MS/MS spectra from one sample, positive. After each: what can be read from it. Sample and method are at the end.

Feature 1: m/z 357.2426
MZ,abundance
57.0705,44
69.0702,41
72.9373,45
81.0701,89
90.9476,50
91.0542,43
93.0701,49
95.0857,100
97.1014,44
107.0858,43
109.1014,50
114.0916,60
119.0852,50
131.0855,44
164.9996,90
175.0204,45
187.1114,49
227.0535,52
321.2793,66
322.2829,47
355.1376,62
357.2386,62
Best ion formula, uncertain: C23H33O3+. Confidence 0.63. Retention 5.1 min.
Annotated peaks: 57.0705 C4H9+ | 69.0702 C5H9+ | 81.0701 C6H9+ | 91.0542 C7H7+ | 93.0701 C7H9+ | 95.0857 C7H11+ | 97.1014 C7H13+ | 107.0858 C8H11+ | 109.1014 C8H13+ | 119.0852 C9H11+ | 131.0855 C10H11+ | 187.1114 C13H15O+ | 357.2386 C23H33O3+ precursor

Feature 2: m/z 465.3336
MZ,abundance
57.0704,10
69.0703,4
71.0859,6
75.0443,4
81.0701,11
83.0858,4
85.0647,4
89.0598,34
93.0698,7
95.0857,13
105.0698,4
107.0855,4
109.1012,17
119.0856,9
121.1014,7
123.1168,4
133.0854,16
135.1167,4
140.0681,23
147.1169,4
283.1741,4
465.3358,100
Fragments with one fitting formula: 147.1169 C11H15+, 135.1167 C10H15+, 123.1168 C9H15+, 119.0856 C9H11+, 109.1012 C8H13+, 107.0855 C8H11+, 105.0698 C8H9+, 95.0857 C7H11+, 93.0698 C7H9+, 89.0598 C4H9O2+, 83.0858 C6H11+, 81.0701 C6H9+, 75.0443 C3H7O2+, 71.0859 C5H11+, 69.0703 C5H9+, 57.0704 C4H9+. Formula: undetermined. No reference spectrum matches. Retention 5.1 min.

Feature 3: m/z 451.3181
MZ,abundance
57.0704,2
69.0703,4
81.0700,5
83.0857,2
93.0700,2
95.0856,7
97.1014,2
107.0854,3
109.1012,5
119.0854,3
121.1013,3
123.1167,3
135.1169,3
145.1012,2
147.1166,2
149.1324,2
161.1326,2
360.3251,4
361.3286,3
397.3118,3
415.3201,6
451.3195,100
Best ion formula, uncertain: C28H44NaO3+. Confidence 0.66. Retention 5.1 min.
Annotated peaks: 57.0704 C4H9+ | 69.0703 C5H9+ | 81.0700 C6H9+ | 83.0857 C6H11+ | 93.0700 C7H9+ | 95.0856 C7H11+ | 97.1014 C7H13+ | 107.0854 C8H11+ | 109.1012 C8H13+ | 119.0854 C9H11+ | 123.1167 C9H15+ | 135.1169 C10H15+ | 145.1012 C11H13+ | 147.1166 C11H15+ | 149.1324 C11H17+ | 161.1326 C12H17+ | 397.3118 C27H41O2+ | 451.3195 C28H44NaO3+ precursor
Ranked candidates for C28H44O3 [M+Na]+: Ergosterol peroxide, CC(C)C(C)C=CC(C)C1CCC2C1(C)CCC1C23C=CC2(CC(O)CCC12C)OO3, p=0.11 | not listed, p=0.89

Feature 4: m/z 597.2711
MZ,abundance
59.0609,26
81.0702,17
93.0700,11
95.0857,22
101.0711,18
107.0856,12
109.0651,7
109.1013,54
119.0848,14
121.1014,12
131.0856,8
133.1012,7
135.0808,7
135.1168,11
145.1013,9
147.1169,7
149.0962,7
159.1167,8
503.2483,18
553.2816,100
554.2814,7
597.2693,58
Best ion formula, uncertain: C34H37N4O6+. Confidence 0.51. Retention 5.1 min.
Annotated peaks: 59.0609 C2H7N2+ | 81.0702 C6H9+ | 93.0700 C7H9+ | 95.0857 C7H11+ | 101.0711 C4H9N2O+ | 107.0856 C8H11+ | 109.0651 C7H9O+ | 109.1013 C8H13+ | 119.0848 C9H11+ | 131.0856 C10H11+ | 133.1012 C10H13+ | 135.0808 C9H11O+ | 135.1168 C10H15+ | 145.1013 C11H13+ | 147.1169 C11H15+ | 149.0962 C10H13O+ | 159.1167 C12H15+ | 553.2816 C33H37N4O4+ | 597.2693 C34H37N4O6+ precursor

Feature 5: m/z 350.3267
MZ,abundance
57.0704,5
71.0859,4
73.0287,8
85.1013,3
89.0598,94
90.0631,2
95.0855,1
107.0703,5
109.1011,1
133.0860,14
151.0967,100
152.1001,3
[M+NH4]+ of C19H40O4; a weak lead is 2-[2-(2-tridecoxyethoxy)ethoxy]ethanol, CCCCCCCCCCCCCOCCOCCOCCO or something close to it. Class: Organooxygen compounds. Confidence 0.50. Retention 5.1 min.
Annotated peaks: 57.0704 C4H9+ | 71.0859 C5H11+ | 73.0287 C3H5O2+ | 107.0703 C4H11O3+ | 151.0967 C6H15O4+
Ranked candidates for C19H40O4 [M+NH4]+: 2-[2-(2-tridecoxyethoxy)ethoxy]ethanol, CCCCCCCCCCCCCOCCOCCOCCO, p=0.50 | 2-[2-(2-tridecan-2-yloxyethoxy)ethoxy]ethanol, CCCCCCCCCCCC(C)OCCOCCOCCO, p=0.09 | not listed, p=0.41

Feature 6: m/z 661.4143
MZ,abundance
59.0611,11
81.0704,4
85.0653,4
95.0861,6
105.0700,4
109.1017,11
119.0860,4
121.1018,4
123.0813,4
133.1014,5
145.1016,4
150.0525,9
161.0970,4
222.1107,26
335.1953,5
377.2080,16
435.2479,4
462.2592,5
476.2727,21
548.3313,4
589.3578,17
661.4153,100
C33H58N4NaO8+; most likely C33H58N4O8 as [M+Na]+. No structure assigned. Class: Peptidomimetics. This scan alone may not settle the call. Confidence 0.80. Retention 5.2 min.
Annotated peaks: 59.0611 C2H7N2+ | 81.0704 C6H9+ | 85.0653 C5H9O+ | 95.0861 C7H11+ | 105.0700 C8H9+ | 109.1017 C8H13+ | 119.0860 C9H11+ | 123.0813 C8H11O+ | 133.1014 C10H13+ | 145.1016 C11H13+ | 150.0525 C6H9NNaO2+ | 161.0970 C11H13O+ | 222.1107 C10H17NNaO3+ | 377.2080 C20H29N2O5+ | 476.2727 C23H39N3NaO6+ | 661.4153 C33H58N4NaO8+ precursor
Ranked candidates for C33H58N4O8 [M+Na]+: Sporidesmolide-I, CC(C)CC1N=C(O)C(C(C)C)N=C(O)C(C(C)C)OC(=O)C(CC(C)C)N(C)C(=O)C(C(C)C)N=C(O)C(C(C)C)OC1=O, p=0.12 | CC(C)CC1NC(=O)C(C(C)C)NC(=O)CC(C)COC(=O)C(CC(C)C)N(C)C(=O)C(C(C)C)NC(=O)C(C(C)C)OC1=O, p=0.10 | not listed, p=0.78

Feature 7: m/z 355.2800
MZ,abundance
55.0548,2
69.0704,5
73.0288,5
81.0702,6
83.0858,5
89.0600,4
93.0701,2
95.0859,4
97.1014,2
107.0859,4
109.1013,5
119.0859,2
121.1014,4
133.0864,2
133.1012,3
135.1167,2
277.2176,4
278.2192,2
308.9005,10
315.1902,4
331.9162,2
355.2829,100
Best ion formula, uncertain: C19H40NaO4+. This scan alone may not settle the call. Confidence 0.64. Retention 5.2 min.
Annotated peaks: 55.0548 C4H7+ | 69.0704 C5H9+ | 73.0288 C3H5O2+ | 81.0702 C6H9+ | 83.0858 C6H11+ | 93.0701 C7H9+ | 95.0859 C7H11+ | 97.1014 C7H13+ | 107.0859 C8H11+ | 109.1013 C8H13+ | 119.0859 C9H11+ | 133.1012 C10H13+ | 135.1167 C10H15+ | 355.2829 C19H40NaO4+ precursor

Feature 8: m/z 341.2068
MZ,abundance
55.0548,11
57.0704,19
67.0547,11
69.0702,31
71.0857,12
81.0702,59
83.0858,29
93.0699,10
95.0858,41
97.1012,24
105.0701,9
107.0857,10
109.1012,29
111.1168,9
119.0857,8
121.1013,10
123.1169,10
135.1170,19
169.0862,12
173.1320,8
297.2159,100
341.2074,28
Best ion formula, uncertain: C20H30NaO3+. This spectrum alone may not be enough to confirm it. Confidence 0.52. Retention 5.2 min.
Annotated peaks: 55.0548 C4H7+ | 57.0704 C4H9+ | 67.0547 C5H7+ | 69.0702 C5H9+ | 71.0857 C5H11+ | 81.0702 C6H9+ | 83.0858 C6H11+ | 93.0699 C7H9+ | 95.0858 C7H11+ | 97.1012 C7H13+ | 105.0701 C8H9+ | 107.0857 C8H11+ | 109.1012 C8H13+ | 111.1168 C8H15+ | 119.0857 C9H11+ | 123.1169 C9H15+ | 135.1170 C10H15+ | 169.0862 C9H13O3+ | 173.1320 C13H17+ | 341.2074 C20H30NaO3+ precursor

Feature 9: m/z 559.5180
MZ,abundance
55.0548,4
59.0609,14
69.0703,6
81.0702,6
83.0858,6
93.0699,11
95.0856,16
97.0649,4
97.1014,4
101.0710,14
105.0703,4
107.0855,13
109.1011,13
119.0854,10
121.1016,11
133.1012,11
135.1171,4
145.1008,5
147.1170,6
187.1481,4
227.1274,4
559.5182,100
Best ion formula, uncertain: C36H67N2O2+. This ion alone may not settle the call. Confidence 0.67. Retention 5.2 min.
Annotated peaks: 55.0548 C4H7+ | 59.0609 C2H7N2+ | 69.0703 C5H9+ | 81.0702 C6H9+ | 83.0858 C6H11+ | 93.0699 C7H9+ | 95.0856 C7H11+ | 97.0649 C6H9O+ | 97.1014 C7H13+ | 101.0710 C4H9N2O+ | 105.0703 C8H9+ | 107.0855 C8H11+ | 109.1011 C8H13+ | 119.0854 C9H11+ | 133.1012 C10H13+ | 135.1171 C10H15+ | 145.1008 C11H13+ | 147.1170 C11H15+ | 187.1481 C14H19+ | 559.5182 C36H67N2O2+ precursor

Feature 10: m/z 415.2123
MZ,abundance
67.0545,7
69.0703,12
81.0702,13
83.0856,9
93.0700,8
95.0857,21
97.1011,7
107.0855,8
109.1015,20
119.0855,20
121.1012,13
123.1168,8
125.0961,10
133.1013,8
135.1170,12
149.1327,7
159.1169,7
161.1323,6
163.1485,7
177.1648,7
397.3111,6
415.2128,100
Best ion formula, uncertain: C24H31O6+. Class: Prenol lipids. Confidence 0.57. Retention 5.2 min.
Annotated peaks: 67.0545 C5H7+ | 69.0703 C5H9+ | 81.0702 C6H9+ | 83.0856 C6H11+ | 93.0700 C7H9+ | 95.0857 C7H11+ | 97.1011 C7H13+ | 107.0855 C8H11+ | 109.1015 C8H13+ | 119.0855 C9H11+ | 123.1168 C9H15+ | 125.0961 C8H13O+ | 133.1013 C10H13+ | 135.1170 C10H15+ | 149.1327 C11H17+ | 159.1169 C12H15+ | 161.1323 C12H17+ | 163.1485 C12H19+ | 177.1648 C13H21+ | 415.2128 C24H31O6+ precursor

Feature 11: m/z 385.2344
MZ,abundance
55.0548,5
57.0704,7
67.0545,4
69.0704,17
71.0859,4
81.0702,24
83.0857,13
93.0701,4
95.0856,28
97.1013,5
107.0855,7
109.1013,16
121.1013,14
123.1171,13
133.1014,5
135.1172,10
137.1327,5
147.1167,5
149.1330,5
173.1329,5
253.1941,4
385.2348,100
C22H34NaO4+; most likely C22H34O4 as [M+Na]+. No structure assigned. Confidence 0.85. Retention 5.2 min.
Annotated peaks: 55.0548 C4H7+ | 57.0704 C4H9+ | 67.0545 C5H7+ | 69.0704 C5H9+ | 71.0859 C5H11+ | 81.0702 C6H9+ | 83.0857 C6H11+ | 93.0701 C7H9+ | 95.0856 C7H11+ | 97.1013 C7H13+ | 107.0855 C8H11+ | 109.1013 C8H13+ | 123.1171 C9H15+ | 133.1014 C10H13+ | 135.1172 C10H15+ | 137.1327 C10H17+ | 147.1167 C11H15+ | 149.1330 C11H17+ | 173.1329 C13H17+ | 385.2348 C22H34NaO4+ precursor

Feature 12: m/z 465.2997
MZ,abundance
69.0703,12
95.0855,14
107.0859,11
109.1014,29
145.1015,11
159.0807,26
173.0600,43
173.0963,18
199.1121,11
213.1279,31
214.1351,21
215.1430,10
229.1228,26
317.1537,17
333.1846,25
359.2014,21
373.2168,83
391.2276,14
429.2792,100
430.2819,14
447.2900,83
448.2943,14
Best ion formula, uncertain: C30H41O4+. Confidence 0.80. Retention 5.2 min.
Annotated peaks: 69.0703 C5H9+ | 95.0855 C7H11+ | 107.0859 C8H11+ | 109.1014 C8H13+ | 145.1015 C11H13+ | 159.0807 C11H11O+ | 173.0600 C11H9O2+ | 173.0963 C12H13O+ | 199.1121 C14H15O+ | 213.1279 C15H17O+ | 214.1351 C15H18O+• | 215.1430 C15H19O+ | 229.1228 C15H17O2+ | 333.1846 C23H25O2+ | 391.2276 C26H31O3+ | 429.2792 C30H37O2+ | 447.2900 C30H39O3+

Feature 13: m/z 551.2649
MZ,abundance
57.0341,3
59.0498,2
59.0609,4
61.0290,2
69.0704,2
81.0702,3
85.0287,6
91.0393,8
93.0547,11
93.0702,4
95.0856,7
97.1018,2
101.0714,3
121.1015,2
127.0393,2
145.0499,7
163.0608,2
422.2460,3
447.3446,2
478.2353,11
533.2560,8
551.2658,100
Neutral losses: H2O to 533.2560. Fragments with one fitting formula: 127.0393 C6H7O3+, 101.0714 C4H9N2O+, 97.1018 C7H13+, 95.0856 C7H11+, 93.0702 C7H9+, 93.0547 C3H9O3+, 91.0393 C3H7O3+, 85.0287 C4H5O2+, 81.0702 C6H9+, 69.0704 C5H9+, 61.0290 C2H5O2+, 59.0609 C2H7N2+, 59.0498 C3H7O+, 57.0341 C3H5O+. Tentative formulas, best first: C33H35N4O4+ 0.19. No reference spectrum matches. Retention 5.2 min.

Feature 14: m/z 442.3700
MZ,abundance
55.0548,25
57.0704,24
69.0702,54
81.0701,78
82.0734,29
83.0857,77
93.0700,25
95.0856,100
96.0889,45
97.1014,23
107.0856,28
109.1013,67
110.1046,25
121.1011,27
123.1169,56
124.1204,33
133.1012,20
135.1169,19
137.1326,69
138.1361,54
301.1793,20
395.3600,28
Fragments with one fitting formula: 137.1326 C10H17+, 135.1169 C10H15+, 133.1012 C10H13+, 123.1169 C9H15+, 109.1013 C8H13+, 107.0856 C8H11+, 97.1014 C7H13+, 95.0856 C7H11+, 93.0700 C7H9+, 83.0857 C6H11+, 81.0701 C6H9+, 69.0702 C5H9+, 57.0704 C4H9+, 55.0548 C4H7+. Tentative formulas, best first: C29H48NO2+ 0.12. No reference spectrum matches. Retention 5.2 min.

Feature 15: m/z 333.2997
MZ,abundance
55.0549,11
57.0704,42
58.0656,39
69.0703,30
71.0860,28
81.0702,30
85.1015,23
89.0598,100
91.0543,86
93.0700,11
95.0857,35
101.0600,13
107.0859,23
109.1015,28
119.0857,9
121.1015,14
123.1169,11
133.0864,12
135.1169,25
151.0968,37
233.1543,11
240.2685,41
C19H41O4+; most likely C19H40O4 as [M+H]+. No structure assigned. This scan alone may not settle the call. Confidence 0.76. Retention 5.2 min.
Annotated peaks: 55.0549 C4H7+ | 57.0704 C4H9+ | 69.0703 C5H9+ | 71.0860 C5H11+ | 81.0702 C6H9+ | 85.1015 C6H13+ | 91.0543 C7H7+ | 93.0700 C7H9+ | 95.0857 C7H11+ | 101.0600 C5H9O2+ | 107.0859 C8H11+ | 109.1015 C8H13+ | 119.0857 C9H11+ | 123.1169 C9H15+ | 135.1169 C10H15+ | 151.0968 C6H15O4+
Ranked candidates for C19H40O4 [M+H]+: 2-[2-(2-tridecoxyethoxy)ethoxy]ethanol, CCCCCCCCCCCCCOCCOCCOCCO, p=0.31 | 2-[2-[2-(2-pentyloctoxy)ethoxy]ethoxy]ethanol, CCCCCCC(CCCCC)COCCOCCOCCO, p=0.06 | 2-[2-(2-tridecan-5-yloxyethoxy)ethoxy]ethanol, CCCCCCCCC(CCCC)OCCOCCOCCO, p=0.06 | 2-[2-(2-tridecan-6-yloxyethoxy)ethoxy]ethanol, CCCCCCCC(CCCCC)OCCOCCOCCO, p=0.06 | 2-[2-(2-tridecan-2-yloxyethoxy)ethoxy]ethanol, CCCCCCCCCCCC(C)OCCOCCOCCO, p=0.03 | not listed, p=0.48

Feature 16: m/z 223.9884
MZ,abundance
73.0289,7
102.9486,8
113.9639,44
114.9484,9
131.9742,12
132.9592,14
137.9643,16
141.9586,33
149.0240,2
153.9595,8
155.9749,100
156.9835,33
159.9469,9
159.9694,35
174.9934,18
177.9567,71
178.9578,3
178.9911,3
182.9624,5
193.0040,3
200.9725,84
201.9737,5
Reads as inorganic or metal-containing ion. Confidence 0.80. Retention 5.2 min.

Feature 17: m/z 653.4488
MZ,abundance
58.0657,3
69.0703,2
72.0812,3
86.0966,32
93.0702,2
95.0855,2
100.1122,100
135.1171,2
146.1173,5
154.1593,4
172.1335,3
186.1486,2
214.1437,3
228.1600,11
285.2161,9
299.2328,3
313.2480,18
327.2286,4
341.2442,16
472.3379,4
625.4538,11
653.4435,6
[M+H]+ of C34H60N4O8; a weak lead is Sporidesmolide II, CCC(C)C1N=C(O)C(C(C)C)OC(=O)C(CC(C)C)N(C)C(=O)C(C(C)C)N=C(O)C(C(C)C)OC(=O)C(CC(C)C)N=C1O or something close to it. Class: Peptidomimetics. Confidence 0.61. Retention 5.3 min.
Annotated peaks: 86.0966 C5H12N+ | 100.1122 C6H14N+ | 146.1173 C7H16NO2+ | 154.1593 C10H20N+ | 228.1600 C12H22NO3+ | 285.2161 C15H29N2O3+ | 313.2480 C17H33N2O3+ | 327.2286 C17H31N2O4+ | 341.2442 C18H33N2O4+ | 472.3379 C24H46N3O6+ | 625.4538 C33H61N4O7+ | 653.4435 C34H61N4O8+ precursor
Ranked candidates for C34H60N4O8 [M+H]+: Sporidesmolide II, CCC(C)C1N=C(O)C(C(C)C)OC(=O)C(CC(C)C)N(C)C(=O)C(C(C)C)N=C(O)C(C(C)C)OC(=O)C(CC(C)C)N=C1O, p=0.61 | CC(C)CC1NC(=O)C(C(C)C)NC(=O)C(C(C)C)OC(=O)C(CC(C)C)N(C)C(=O)C(C(C)C)NC(=O)C(CC(C)C)OC1=O, p=0.08 | not listed, p=0.31

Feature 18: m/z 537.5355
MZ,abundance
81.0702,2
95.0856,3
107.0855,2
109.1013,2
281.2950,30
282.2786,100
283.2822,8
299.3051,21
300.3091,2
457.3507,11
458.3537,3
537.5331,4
[M+H]+ of C34H68N2O2; a weak lead is N-[2-(hexadecanoylamino)ethyl]hexadecanamide, CCCCCCCCCCCCCCCC(=O)NCCNC(=O)CCCCCCCCCCCCCCC or something close to it. Class: Fatty Acyls. Confidence 0.67. Retention 5.3 min.
Annotated peaks: 281.2950 C18H37N2+ | 282.2786 C18H36NO+ | 299.3051 C18H39N2O+ | 537.5331 C34H69N2O2+ precursor
Ranked candidates for C34H68N2O2 [M+H]+: N-[2-(hexadecanoylamino)ethyl]hexadecanamide, CCCCCCCCCCCCCCCC(=O)NCCNC(=O)CCCCCCCCCCCCCCC, p=0.67 | not listed, p=0.33

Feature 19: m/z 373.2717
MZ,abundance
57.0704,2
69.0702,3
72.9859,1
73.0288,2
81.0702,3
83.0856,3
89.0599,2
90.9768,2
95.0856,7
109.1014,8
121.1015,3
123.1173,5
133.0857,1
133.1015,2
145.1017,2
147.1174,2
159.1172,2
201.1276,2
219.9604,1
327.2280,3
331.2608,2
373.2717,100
Best ion formula, uncertain: C24H37O3+. This scan alone may not settle the call. Confidence 0.79. Retention 5.3 min.
Annotated peaks: 57.0704 C4H9+ | 69.0702 C5H9+ | 73.0288 C3H5O2+ | 81.0702 C6H9+ | 83.0856 C6H11+ | 95.0856 C7H11+ | 109.1014 C8H13+ | 123.1173 C9H15+ | 133.1015 C10H13+ | 145.1017 C11H13+ | 147.1174 C11H15+ | 159.1172 C12H15+ | 201.1276 C14H17O+ | 373.2717 C24H37O3+ precursor

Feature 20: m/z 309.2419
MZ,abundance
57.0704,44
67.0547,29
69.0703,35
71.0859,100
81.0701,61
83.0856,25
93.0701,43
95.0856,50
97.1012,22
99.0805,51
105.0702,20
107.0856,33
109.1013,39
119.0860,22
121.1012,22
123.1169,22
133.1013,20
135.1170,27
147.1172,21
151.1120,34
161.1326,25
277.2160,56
A weak lead: FA 18:3;O methyl ester, C19H32O3, [M+H]+. Confidence 0.62. Retention 5.3 min.
Annotated peaks: 57.0704 C4H9+ | 67.0547 C5H7+ | 69.0703 C5H9+ | 71.0859 C5H11+ | 81.0701 C6H9+ | 83.0856 C6H11+ | 93.0701 C7H9+ | 95.0856 C7H11+ | 97.1012 C7H13+ | 99.0805 C6H11O+ | 105.0702 C8H9+ | 107.0856 C8H11+ | 109.1013 C8H13+ | 119.0860 C9H11+ | 123.1169 C9H15+ | 133.1013 C10H13+ | 135.1170 C10H15+ | 147.1172 C11H15+ | 151.1120 C10H15O+ | 161.1326 C12H17+ | 277.2160 C18H29O2+

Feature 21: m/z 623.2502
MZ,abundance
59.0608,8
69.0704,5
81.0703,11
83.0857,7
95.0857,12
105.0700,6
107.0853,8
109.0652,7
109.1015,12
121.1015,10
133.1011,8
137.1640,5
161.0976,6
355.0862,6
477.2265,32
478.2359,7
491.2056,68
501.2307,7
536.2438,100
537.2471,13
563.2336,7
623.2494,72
Fragments with one fitting formula: 133.1011 C10H13+, 109.1015 C8H13+, 109.0652 C7H9O+, 107.0853 C8H11+, 105.0700 C8H9+, 95.0857 C7H11+, 83.0857 C6H11+, 81.0703 C6H9+, 69.0704 C5H9+, 59.0608 C2H7N2+. Formula: undetermined. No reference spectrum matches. Retention 5.3 min.

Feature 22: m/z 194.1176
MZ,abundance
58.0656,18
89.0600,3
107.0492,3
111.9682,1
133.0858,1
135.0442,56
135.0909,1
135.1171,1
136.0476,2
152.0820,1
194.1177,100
C11H16NO2+; most likely C11H16NO2 as [M]+. No structure assigned. Confidence 0.88. Retention 5.3 min.
Annotated peaks: 58.0656 C3H8N+ | 107.0492 C7H7O+ | 135.0442 C8H7O2+ | 194.1177 C11H16NO2+ precursor
Ranked candidates for C11H16NO2 [M]+: (4-carboxyphenyl)methyl-trimethylazanium, C[N+](C)(C)Cc1ccc(C(=O)O)cc1, p=0.57 | (3-carboxyphenyl)methyl-trimethylazanium, C[N+](C)(C)Cc1cccc(C(=O)O)c1, p=0.06 | not listed, p=0.37

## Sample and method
Source given for the study: environmental samples
Acquired on: Q Exactive
Preparation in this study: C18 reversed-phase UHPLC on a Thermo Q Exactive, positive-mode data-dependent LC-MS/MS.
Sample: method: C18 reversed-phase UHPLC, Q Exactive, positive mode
Dataset: EMP 500 Metabolomics
